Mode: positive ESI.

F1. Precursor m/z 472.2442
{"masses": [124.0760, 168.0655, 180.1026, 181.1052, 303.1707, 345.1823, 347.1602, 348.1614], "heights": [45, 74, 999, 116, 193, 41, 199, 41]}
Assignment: Ranked ion formulas (unconfirmed): C25H34N3O6+, score 0.26. Retention 5.1 min.

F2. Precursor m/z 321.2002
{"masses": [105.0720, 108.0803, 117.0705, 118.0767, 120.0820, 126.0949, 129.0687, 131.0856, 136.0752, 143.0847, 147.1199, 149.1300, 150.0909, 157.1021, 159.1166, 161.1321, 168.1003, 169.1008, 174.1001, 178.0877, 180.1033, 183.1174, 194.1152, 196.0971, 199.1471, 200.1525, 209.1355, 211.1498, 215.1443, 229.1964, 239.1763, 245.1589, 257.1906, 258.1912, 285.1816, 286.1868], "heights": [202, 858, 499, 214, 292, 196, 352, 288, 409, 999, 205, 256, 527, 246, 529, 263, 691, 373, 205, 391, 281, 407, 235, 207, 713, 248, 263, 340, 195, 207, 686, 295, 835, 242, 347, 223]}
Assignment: Low-mass fragments fit 161.1321 C12H17+, 159.1166 C12H15+, 143.0847 C11H11+, 131.0856 C10H11+, 117.0705 C9H9+, 108.0803 C7H10N+. Retention 5.3 min.

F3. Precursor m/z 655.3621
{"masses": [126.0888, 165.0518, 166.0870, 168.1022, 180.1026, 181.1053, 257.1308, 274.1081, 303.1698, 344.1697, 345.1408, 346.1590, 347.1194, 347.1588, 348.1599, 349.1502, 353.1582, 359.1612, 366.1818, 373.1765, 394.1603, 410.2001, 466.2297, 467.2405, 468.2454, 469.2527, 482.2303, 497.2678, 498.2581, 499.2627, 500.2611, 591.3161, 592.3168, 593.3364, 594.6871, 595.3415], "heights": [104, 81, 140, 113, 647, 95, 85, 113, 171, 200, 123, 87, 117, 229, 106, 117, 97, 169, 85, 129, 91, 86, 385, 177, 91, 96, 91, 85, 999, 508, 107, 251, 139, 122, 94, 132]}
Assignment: Losses from the precursor: C2H4O2 to 595.3415. Low-mass fragments fit 166.0870 C9H12NO2+. Ranked ion formulas (unconfirmed): C33H57N2O7P2+, score 0.15. Retention 5.4 min.

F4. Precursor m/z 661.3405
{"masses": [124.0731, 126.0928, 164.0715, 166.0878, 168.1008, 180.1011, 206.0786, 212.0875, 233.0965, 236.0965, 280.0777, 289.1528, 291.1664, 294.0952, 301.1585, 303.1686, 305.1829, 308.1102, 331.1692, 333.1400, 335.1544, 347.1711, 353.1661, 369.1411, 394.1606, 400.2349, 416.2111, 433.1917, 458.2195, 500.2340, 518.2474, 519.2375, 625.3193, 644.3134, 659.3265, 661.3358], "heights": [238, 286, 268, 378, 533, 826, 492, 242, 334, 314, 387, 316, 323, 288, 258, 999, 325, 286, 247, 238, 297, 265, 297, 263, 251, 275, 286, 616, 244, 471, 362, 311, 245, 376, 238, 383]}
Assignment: Losses from the precursor: NH3 to 644.3134, 2 H2O to 625.3193. Retention 5.4 min.

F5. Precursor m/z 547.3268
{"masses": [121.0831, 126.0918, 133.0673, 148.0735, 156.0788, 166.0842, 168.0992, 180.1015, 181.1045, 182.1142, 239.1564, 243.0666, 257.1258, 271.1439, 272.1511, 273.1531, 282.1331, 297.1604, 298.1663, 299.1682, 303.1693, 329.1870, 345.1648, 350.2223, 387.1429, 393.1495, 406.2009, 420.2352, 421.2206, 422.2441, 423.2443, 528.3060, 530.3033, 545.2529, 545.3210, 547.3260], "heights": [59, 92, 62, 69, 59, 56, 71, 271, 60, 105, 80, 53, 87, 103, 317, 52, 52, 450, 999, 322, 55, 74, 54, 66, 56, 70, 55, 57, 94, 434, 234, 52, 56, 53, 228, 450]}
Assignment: Low-mass fragments fit 126.0918 C7H12NO+. Ranked ion formulas (unconfirmed): C32H43N4O4+, score 0.14. Retention 5.6 min.

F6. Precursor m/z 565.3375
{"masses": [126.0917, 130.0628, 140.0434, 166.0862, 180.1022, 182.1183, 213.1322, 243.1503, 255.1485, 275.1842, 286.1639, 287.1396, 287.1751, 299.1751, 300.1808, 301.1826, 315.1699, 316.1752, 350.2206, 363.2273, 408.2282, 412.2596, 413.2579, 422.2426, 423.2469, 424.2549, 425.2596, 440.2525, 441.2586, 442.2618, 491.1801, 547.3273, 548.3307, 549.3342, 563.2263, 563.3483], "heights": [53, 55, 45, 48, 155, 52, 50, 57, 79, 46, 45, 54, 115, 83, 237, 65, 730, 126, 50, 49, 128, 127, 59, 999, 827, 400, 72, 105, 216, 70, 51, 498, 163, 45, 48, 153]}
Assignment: Losses from the precursor: H2O to 547.3273. Low-mass fragments fit 126.0917 C7H12NO+. Retention 5.6 min.

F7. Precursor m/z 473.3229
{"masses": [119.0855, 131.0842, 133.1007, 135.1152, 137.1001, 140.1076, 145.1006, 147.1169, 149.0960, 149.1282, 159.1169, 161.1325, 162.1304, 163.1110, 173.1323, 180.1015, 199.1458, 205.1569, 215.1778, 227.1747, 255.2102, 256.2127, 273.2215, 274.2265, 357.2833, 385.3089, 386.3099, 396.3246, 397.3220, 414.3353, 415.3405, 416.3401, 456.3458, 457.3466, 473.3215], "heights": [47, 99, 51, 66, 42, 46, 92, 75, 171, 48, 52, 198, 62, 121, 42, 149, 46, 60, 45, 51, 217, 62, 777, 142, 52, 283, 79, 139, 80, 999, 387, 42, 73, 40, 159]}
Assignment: Low-mass fragments fit 161.1325 C12H17+, 159.1169 C12H15+, 147.1169 C11H15+, 145.1006 C11H13+, 133.1007 C10H13+. Retention 6.5 min.

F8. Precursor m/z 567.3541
{"masses": [133.0646, 135.0778, 138.0912, 157.0999, 162.0863, 168.1020, 180.1016, 181.1044, 255.1434, 257.1245, 257.1664, 259.1720, 262.1577, 273.2150, 275.1906, 277.1507, 278.1615, 292.1396, 297.1210, 299.1432, 299.1858, 301.1524, 303.1743, 305.1871, 313.1242, 347.2292, 378.2498, 421.2220, 422.2382, 423.2464, 470.2661, 527.3182, 547.3184, 547.3510, 564.3455, 565.3757], "heights": [48, 42, 73, 56, 57, 45, 999, 157, 55, 48, 73, 78, 46, 54, 47, 72, 42, 43, 62, 75, 59, 44, 49, 79, 51, 47, 66, 76, 105, 58, 44, 46, 65, 70, 44, 90], "assignment": ["C9H9O+", "", "C8H12NO+", "", "C5H12N3O3+", "C9H14NO2+", "C10H14NO2+", "", "C11H19N4O3+", "C10H17N4O4+", "", "", "C19H20N+", "", "", "C10H21N4O5+", "", "", "C12H17N4O5+", "C22H19O+", "", "", "C22H23O+", "C17H25N2O3+", "", "C15H31N4O5+", "", "C24H29N4O3+", "", "", "", "", "", "", "", ""]}
Assignment: Tentative composition C32H47N4O5+. Retention 6.6 min.
Possible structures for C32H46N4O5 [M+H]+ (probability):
COC(=O)C(Cc1ccccc1)NC(=O)C(CC(C)C)NC(=O)C(Cc1ccccc1)NC(=O)CCCCCCN (0.14)
other (0.86)

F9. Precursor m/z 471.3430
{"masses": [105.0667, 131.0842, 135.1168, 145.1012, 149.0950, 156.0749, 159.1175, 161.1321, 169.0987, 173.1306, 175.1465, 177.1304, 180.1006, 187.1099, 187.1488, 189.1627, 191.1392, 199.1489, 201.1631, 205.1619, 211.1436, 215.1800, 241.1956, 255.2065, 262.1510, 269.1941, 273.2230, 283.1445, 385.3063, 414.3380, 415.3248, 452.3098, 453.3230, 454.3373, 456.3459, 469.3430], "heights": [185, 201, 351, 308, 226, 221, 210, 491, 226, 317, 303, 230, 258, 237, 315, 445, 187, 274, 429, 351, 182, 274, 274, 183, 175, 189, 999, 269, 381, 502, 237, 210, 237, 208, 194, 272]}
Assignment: Low-mass fragments fit 161.1321 C12H17+, 159.1175 C12H15+, 145.1012 C11H13+, 135.1168 C10H15+. Retention 6.7 min.

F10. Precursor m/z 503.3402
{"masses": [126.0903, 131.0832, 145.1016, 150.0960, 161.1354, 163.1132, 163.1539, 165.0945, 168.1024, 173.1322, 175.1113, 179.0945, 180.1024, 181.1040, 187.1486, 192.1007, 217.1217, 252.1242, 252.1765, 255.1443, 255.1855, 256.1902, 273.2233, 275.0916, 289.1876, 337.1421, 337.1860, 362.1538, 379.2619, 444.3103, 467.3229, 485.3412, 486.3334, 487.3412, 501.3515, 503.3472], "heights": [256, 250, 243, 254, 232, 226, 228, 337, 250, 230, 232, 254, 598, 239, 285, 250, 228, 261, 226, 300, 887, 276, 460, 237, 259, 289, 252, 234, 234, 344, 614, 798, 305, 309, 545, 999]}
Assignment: Low-mass fragments fit 173.1322 C13H17+, 145.1016 C11H13+. Retention 6.8 min.

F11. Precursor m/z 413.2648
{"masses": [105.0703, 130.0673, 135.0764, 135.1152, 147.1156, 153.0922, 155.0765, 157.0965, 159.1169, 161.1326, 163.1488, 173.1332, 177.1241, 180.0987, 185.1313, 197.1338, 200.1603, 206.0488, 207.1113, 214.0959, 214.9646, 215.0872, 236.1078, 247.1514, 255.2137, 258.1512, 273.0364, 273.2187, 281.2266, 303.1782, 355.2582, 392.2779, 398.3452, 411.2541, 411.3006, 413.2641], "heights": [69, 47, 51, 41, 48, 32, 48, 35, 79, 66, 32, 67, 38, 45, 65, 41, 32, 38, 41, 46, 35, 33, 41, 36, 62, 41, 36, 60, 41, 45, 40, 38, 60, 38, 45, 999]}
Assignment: Tentative composition C24H38NaO4+. A better scan would help confirm this. Retention 7.0 min.

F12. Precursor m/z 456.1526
{"masses": [126.0908, 133.1006, 206.0845, 227.1568, 235.0827, 263.0811, 264.0825, 281.0907, 282.0933, 291.0778, 292.0800, 309.0859, 437.3115, 438.3137, 453.3150, 456.1494], "heights": [57, 56, 96, 44, 49, 999, 198, 298, 51, 193, 56, 216, 43, 40, 40, 85], "assignment": ["C7H12NO+", "C10H13+", "", "", "", "C16H11N2O2+", "", "C16H13N2O3+", "", "C17H11N2O3+", "", "C17H13N2O4+", "", "", "", ""]}
Assignment: Likely formula C26H21N3O5 ([M+H]+, ion C26H22N3O5+). Retention 7.0 min.
Possible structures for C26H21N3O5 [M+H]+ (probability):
O=C(NC(Cc1ccccc1)C(=O)O)c1cc2c([nH]c3ccccc32)c(-c2ccc(CO)o2)n1 (in silico) (0.21)
other (0.79)

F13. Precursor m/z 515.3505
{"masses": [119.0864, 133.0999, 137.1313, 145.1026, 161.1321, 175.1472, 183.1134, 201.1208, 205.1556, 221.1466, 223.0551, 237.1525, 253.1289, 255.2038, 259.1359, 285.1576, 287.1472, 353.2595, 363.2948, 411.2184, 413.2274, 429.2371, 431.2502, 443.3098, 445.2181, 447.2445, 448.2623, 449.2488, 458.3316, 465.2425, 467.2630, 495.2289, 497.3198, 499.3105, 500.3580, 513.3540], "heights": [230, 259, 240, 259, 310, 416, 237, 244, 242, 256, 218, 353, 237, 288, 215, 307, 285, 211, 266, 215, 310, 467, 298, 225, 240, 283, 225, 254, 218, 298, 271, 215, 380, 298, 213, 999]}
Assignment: Low-mass fragments fit 161.1321 C12H17+, 119.0864 C9H11+. Retention 7.8 min.

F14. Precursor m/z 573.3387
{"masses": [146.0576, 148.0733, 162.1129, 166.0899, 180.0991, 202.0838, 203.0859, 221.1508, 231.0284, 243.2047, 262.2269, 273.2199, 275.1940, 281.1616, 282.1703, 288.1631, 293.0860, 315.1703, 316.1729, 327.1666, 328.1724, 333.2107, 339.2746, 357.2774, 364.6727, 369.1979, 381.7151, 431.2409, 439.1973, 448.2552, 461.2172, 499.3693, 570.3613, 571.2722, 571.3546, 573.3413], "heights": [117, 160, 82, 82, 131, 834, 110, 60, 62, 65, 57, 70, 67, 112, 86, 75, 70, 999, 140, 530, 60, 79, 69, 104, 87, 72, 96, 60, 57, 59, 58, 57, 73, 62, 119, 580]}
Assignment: Low-mass fragments fit 162.1129 C7H16NO3+. Retention 8.1 min.

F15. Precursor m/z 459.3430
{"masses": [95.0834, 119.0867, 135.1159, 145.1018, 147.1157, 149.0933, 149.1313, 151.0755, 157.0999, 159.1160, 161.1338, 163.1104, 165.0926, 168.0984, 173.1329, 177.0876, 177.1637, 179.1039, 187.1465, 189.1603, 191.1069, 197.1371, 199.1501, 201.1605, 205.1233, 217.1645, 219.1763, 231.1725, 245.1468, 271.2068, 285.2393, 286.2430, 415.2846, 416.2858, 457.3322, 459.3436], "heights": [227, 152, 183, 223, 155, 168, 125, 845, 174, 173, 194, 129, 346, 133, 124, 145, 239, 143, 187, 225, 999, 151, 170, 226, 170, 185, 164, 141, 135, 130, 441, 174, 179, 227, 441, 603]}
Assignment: Low-mass fragments fit 173.1329 C13H17+, 159.1160 C12H15+, 145.1018 C11H13+, 135.1159 C10H15+. Retention 8.1 min.

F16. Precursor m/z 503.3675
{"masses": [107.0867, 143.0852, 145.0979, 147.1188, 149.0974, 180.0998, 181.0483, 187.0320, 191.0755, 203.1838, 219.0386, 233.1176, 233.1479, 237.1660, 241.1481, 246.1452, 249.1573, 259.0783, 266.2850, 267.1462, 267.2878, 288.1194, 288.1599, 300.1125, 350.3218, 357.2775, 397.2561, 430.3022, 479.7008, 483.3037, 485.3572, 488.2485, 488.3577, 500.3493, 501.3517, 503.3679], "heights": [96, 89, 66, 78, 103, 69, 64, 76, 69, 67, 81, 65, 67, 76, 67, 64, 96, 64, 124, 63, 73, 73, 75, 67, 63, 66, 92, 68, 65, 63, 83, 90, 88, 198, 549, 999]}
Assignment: Losses from the precursor: H2O to 485.3572. Low-mass fragments fit 143.0852 C11H11+. Retention 8.2 min.

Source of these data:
Organism or sample type: Homo sapiens
Acquired on: maXis
Preparation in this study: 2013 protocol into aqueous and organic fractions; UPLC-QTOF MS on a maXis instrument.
Method: aqueous extract, maXis
Material: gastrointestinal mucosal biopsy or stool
Project: Human dataset
Tags: Human, Gastrointestinal tract
